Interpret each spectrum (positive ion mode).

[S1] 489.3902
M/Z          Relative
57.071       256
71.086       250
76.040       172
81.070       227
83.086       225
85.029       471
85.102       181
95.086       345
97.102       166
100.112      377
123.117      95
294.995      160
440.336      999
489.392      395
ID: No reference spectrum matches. Formula: undetermined. Low-mass fragments fit 100.112 C6H14N+, 97.102 C7H13+, 95.086 C7H11+, 85.102 C6H13+, 85.029 C4H5O2+, 83.086 C6H11+, 81.070 C6H9+, 76.040 C2H6NO2+, 71.086 C5H11+. Retention time: 8.9 min.

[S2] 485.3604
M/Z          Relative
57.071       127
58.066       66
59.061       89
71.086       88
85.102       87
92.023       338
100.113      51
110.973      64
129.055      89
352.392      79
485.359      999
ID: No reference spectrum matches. Formula: undetermined. Low-mass fragments fit 129.055 C6H9O3+, 100.113 C6H14N+, 85.102 C6H13+, 71.086 C5H11+, 59.061 C2H7N2+, 57.071 C4H9+. Retention time: 8.9 min.

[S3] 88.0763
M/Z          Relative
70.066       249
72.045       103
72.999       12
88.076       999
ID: Ion C4H10NO+, likely [M+H]+ of C4H9NO; structure open. Retention time: 9.0 min.
Peak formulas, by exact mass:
m/z 70.066 C4H8N+ loss of H2O
m/z 72.045 C3H6NO+ loss of CH4
m/z 88.076 precursor

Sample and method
Sample origin: Homo sapiens
MS platform: Q-Exactive MS
Study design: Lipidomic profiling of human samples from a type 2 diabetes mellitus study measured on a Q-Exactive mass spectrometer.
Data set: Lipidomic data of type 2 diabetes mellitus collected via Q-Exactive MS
Tags: metabolomics
